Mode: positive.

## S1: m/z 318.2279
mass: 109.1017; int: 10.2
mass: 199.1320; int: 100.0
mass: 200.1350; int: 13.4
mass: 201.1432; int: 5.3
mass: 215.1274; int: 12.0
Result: By mass alone: 109.1017 C8H13+. Ranked ion formulas (unconfirmed): C16H32NO5+, score 0.38. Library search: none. It comes off at 201 s.

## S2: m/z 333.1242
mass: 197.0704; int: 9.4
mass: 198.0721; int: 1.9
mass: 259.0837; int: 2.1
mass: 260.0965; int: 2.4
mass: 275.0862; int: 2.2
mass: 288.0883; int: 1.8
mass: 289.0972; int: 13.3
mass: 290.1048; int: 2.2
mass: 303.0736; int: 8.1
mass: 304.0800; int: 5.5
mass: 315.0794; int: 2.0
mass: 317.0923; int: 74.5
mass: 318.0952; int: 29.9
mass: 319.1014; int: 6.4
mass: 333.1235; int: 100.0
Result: Likely formula C20H16N2O3 ([M+H]+, ion C20H17N2O3+). It comes off at 212 s.
Peaks: 333.1235: C20H17N2O3+ (precursor) | 317.0923: C19H13N2O3+ loss of CH4 | 303.0736: C18H11N2O3+ loss of C2H6 | 289.0972: C18H13N2O2+ loss of C2H4O | 197.0704: C12H9N2O+ loss of C8H8O2

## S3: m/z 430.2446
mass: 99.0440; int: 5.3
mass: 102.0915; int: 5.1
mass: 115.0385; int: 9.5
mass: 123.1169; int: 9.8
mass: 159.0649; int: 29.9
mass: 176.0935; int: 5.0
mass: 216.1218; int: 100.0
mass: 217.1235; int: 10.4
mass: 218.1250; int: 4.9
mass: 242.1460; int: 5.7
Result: Likely COC(=O)CCC(=O)OCCN1C(C)(C)CC(OC(=O)CCC(=O)OC)CC1(C)C (C21H35NO8, [M+H]+). Class: Carboxylic acids and derivatives. It comes off at 223 s.
Peaks: 216.1218: C10H18NO4+ | 176.0935: C7H14NO4+ | 159.0649: C7H11O4+ | 123.1169: C9H15+ | 115.0385: C5H7O3+ | 102.0915: C5H12NO+ | 99.0440: C5H7O2+
Chance of each structure for C21H35NO8 [M+H]+: COC(=O)CCC(=O)OCCN1C(C)(C)CC(OC(=O)CCC(=O)OC)CC1(C)C: 78% | something else: 22%

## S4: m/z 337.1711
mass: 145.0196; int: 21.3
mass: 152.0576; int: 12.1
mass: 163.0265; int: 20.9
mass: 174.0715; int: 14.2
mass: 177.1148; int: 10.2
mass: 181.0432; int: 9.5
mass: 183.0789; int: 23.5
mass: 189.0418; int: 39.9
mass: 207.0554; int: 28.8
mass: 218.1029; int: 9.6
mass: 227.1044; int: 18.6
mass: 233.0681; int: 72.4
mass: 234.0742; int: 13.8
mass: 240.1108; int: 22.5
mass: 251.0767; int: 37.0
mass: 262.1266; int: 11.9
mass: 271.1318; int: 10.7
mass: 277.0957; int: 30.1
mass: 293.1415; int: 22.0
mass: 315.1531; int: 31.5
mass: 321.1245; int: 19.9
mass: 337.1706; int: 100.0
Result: Best ion formula, uncertain: C15H26N2NaO5+. This ion alone may not settle the call. It comes off at 225 s.
Peaks: 337.1706: C15H26N2NaO5+ (precursor) | 218.1029: C9H16NO5+ loss of C6H10NNa | 174.0715: C5H13NNaO4+ loss of C10H13NO

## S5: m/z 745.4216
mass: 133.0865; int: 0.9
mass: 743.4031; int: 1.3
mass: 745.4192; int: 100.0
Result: Best ion formula, uncertain: C32H66NaO17+. This ion alone may not settle the call. It comes off at 234 s.

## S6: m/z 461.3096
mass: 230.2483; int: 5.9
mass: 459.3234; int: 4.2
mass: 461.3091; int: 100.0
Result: Best ion formula, uncertain: C22H46NaO8+. This ion alone may not settle the call. It comes off at 394 s.

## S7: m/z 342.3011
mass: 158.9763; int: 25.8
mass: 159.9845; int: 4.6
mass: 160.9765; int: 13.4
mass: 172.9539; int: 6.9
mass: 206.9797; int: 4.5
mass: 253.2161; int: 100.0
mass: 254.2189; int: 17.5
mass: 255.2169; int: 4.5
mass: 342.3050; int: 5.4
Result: Ion formula C20H40NO3+; adduct and structure open. This scan alone may not settle the call. It comes off at 414 s.
Peaks: 253.2161: C16H29O2+ loss of C4H11NO
Chance of each structure for C20H40NO3 [M]+: CCCCC=CCCCCCCCC(=O)OCC[N+](C)(C)CCO (in silico): 12% | something else: 88%

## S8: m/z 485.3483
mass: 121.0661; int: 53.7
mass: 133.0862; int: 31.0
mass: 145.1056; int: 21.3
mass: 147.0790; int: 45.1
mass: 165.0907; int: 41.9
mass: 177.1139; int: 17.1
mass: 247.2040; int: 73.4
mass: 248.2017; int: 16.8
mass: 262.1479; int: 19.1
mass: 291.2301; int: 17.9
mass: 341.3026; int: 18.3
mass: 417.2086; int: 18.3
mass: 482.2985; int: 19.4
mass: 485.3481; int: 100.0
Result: Tentatively CCCCCCCCCc1ccc(OCCOCCOCCOCCOCCOCCO)cc1 or a related isomer (C27H48O7, [M+H]+). It comes off at 494 s.
Peaks: 485.3481: C27H49O7+ (precursor) | 341.3026: C21H41O3+ loss of C6H8O4 | 291.2301: C19H31O2+ loss of C8H18O5 | 247.2040: C17H27O+ | 165.0907: C10H13O2+ | 147.0790: C10H11O+ | 121.0661: C8H9O+
Chance of each structure for C27H48O7 [M+H]+: CCCCCCCCCc1ccc(OCCOCCOCCOCCOCCOCCO)cc1: 44% | CCCCCCC(C)(C)c1ccc(OCCOCCOCCOCCOCCOCCO)cc1: 11% | CCCCCCCCCc1ccccc1OCCOCCOCCOCCOCCOCCO: 9% | CCC(C)CCC(CC)c1ccc(OCCOCCOCCOCCOCCOCCO)cc1: 5% | something else: 31%

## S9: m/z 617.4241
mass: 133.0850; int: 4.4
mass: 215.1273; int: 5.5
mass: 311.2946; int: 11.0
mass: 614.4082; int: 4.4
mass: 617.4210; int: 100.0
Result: Tentatively Nonoxynol-9, CCCCCCCCCc1ccc(OCCOCCOCCOCCOCCOCCOCCOCCOCCO)cc1 or a related isomer (C33H60O10, [M+H]+). It comes off at 572 s.
Peaks: 617.4210: C33H61O10+ (precursor) | 311.2946: C20H39O2+ | 215.1273: C11H19O4+ | 133.0850: C6H13O3+
Chance of each structure for C33H60O10 [M+H]+: Nonoxynol-9, CCCCCCCCCc1ccc(OCCOCCOCCOCCOCCOCCOCCOCCOCCO)cc1: 47% | something else: 53%

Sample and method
Organism listed for the study: Homo sapiens
Instrument: maXis
Preparation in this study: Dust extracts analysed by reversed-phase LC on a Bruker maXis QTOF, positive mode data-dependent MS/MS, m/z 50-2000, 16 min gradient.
Health: no asthma
Material: child mattress dust
Title: Mattress Dust
Accession: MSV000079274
